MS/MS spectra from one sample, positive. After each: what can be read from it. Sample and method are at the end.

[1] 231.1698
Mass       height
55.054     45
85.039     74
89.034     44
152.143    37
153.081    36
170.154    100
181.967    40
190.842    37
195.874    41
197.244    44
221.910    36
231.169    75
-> Best ion formula, uncertain: C11H23N2O3+. The spectrum may be mixed. Retention time: 3.4 min. Energy setting: 35.
Fragment ions: m/z 55.054 C4H7+ | m/z 85.039 C3H5N2O+ | m/z 89.034 C2H5N2O2+ | m/z 152.143 C10H18N+ | m/z 170.154 C10H20NO+ | m/z 231.169 precursor

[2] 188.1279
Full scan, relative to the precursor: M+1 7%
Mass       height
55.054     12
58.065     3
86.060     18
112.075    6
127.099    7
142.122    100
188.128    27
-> Likely 4-methyl-2-(2-oxopropylamino)pentanoic acid, CC(=O)CNC(CC(C)C)C(=O)O or a close isomer (C9H17NO3, [M+H]+). Retention time: 3.3 min. Energy setting: 35.
Fragment ions: m/z 55.054 C4H7+ | m/z 86.060 C4H8NO+ | m/z 112.075 C6H10NO+ | m/z 142.122 C8H16NO+ | m/z 188.128 precursor
Ranked candidates for C9H17NO3 [M+H]+: 0.73 4-methyl-2-(2-oxopropylamino)pentanoic acid, CC(=O)CNC(CC(C)C)C(=O)O | 0.06 CC(C)CC(NC(C)C=O)C(=O)O | 0.21 none of these

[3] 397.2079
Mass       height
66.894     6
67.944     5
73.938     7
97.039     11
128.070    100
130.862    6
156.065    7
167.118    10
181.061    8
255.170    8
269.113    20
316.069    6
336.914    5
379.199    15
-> Best ion formula, uncertain: C18H29N4O6+. The spectrum may be mixed. Retention time: 3.4 min. Energy setting: 35.
Fragment ions: m/z 97.039 C4H5N2O+ | m/z 128.070 C6H10NO2+ | m/z 156.065 C7H10NO3+ | m/z 167.118 C9H15N2O+ | m/z 181.061 C8H9N2O3+ | m/z 255.170 C13H23N2O3+ | m/z 269.113 C12H17N2O5+

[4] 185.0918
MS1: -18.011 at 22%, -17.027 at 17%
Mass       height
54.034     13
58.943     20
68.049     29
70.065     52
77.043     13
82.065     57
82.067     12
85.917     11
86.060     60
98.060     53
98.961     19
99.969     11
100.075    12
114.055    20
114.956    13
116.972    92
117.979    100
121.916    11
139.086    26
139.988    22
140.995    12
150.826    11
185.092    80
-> Best ion formula, uncertain: C8H13N2O3+. Retention time: 3.4 min. Energy setting: 35.

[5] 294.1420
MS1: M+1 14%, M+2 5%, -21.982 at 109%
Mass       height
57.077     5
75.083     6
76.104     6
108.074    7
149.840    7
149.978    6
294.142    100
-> Composition C12H21N3NaO4+; not identified further. This ion alone may not settle the call. Retention time: 3.4 min. Energy setting: 35.

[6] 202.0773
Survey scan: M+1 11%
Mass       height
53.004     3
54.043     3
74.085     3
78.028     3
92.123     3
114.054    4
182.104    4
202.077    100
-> Likely inorganic or metal-containing ion. A better scan would help confirm this. Retention time: 3.4 min. Energy setting: 35.

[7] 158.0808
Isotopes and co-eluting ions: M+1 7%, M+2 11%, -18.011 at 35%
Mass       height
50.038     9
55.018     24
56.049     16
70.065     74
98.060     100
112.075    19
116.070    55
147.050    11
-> Composition C7H12NO3+; not identified further. A better scan would help confirm this. Retention time: 3.4 min. Energy setting: 35.
Fragment ions: m/z 55.018 C3H3O+ | m/z 56.049 C3H6N+ | m/z 70.065 C4H8N+ | m/z 98.060 C5H8NO+ | m/z 112.075 C6H10NO+ | m/z 116.070 C5H10NO2+

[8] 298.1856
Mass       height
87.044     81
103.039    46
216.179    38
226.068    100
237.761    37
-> Composition C12H28NO7+; not identified further. A better scan would help confirm this. The spectrum may be mixed. Retention time: 3.3 min. Energy setting: 35.

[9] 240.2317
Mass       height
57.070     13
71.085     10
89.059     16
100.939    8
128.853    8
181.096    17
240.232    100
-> Best ion formula, uncertain: C15H30NO+. A better scan would help confirm this. Retention time: 3.4 min. Energy setting: 35.

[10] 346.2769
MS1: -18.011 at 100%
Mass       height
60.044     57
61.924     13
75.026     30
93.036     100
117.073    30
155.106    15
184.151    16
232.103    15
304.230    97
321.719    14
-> Losses from the precursor: C3H6 to 304.230. Ranked ion formulas (unconfirmed): C19H40NO2S+ (score 0.39, explains 74%). Retention time: 3.4 min. Energy setting: 35.

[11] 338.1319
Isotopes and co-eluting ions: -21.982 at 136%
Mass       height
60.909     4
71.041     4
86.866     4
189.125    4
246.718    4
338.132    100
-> Composition C13H21N3NaO6+; not identified further. A better scan would help confirm this. Retention time: 3.3 min. Energy setting: 35.

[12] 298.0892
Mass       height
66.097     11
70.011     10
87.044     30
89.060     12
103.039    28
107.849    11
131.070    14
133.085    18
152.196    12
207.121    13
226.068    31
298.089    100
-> Composition C11H17NNaO7+; not identified further. A better scan would help confirm this. The spectrum may be mixed. Retention time: 3.4 min. Energy setting: 35.
Fragment ions: m/z 87.044 C4H7O2+ | m/z 89.060 C4H9O2+ | m/z 103.039 C4H7O3+ | m/z 131.070 C6H11O3+ | m/z 133.085 C6H13O3+ | m/z 226.068 C8H13NNaO5+ | m/z 298.089 precursor
Ranked candidates for C11H17NO7 [M+Na]+: 0.11 CC(O)=NC1C2OCC(O2)C(O)C1OC(C)C(=O)O | 0.05 CC(=O)NC1C2COC(O2)C(O)C1OC(C)C(=O)O | 0.84 none of these

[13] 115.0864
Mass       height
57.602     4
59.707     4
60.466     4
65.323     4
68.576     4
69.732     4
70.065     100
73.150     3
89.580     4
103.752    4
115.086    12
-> Composition C5H11N2O+; not identified further. A better scan would help confirm this. Retention time: 3.4 min. Energy setting: 35.
Fragment ions: m/z 70.065 C4H8N+ | m/z 115.086 precursor
Ranked candidates for C5H10N2O [M+H]+: 0.26 prolinamide, NC(=O)C1CCCN1 | 0.03 3-aminopiperidin-2-one, NC1CCCNC1=O | 0.71 none of these

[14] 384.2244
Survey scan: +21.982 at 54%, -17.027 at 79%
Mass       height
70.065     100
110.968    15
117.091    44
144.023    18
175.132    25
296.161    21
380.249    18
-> Unassigned. Retention time: 3.4 min. Energy setting: 35.

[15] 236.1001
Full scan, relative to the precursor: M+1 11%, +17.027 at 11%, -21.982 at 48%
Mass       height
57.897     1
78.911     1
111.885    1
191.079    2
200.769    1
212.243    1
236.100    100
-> Composition C9H15N3NaO3+; not identified further. This ion alone may not settle the call. Retention time: 3.3 min. Energy setting: 35.

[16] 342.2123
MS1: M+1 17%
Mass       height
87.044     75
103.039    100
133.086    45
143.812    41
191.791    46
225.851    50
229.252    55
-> [M+NH4]+ of C14H28O8; best candidate, uncertain: formylmethyl hexaethylene glycol, O=CCOCCOCCOCCOCCOCCOCCO. A better scan would help confirm this. Retention time: 3.3 min. Energy setting: 35.
Fragment ions: m/z 87.044 C4H7O2+ | m/z 103.039 C4H7O3+ | m/z 133.086 C6H13O3+
Ranked candidates for C14H28O8 [M+NH4]+: 0.52 formylmethyl hexaethylene glycol, O=CCOCCOCCOCCOCCOCCOCCO | 0.48 none of these

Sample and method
Acquired on: Obitrap ID-X Tribrid
Sample: method: HILIC, positive ESI, metabolomics; run type: pooled QC; material: Bone
Title: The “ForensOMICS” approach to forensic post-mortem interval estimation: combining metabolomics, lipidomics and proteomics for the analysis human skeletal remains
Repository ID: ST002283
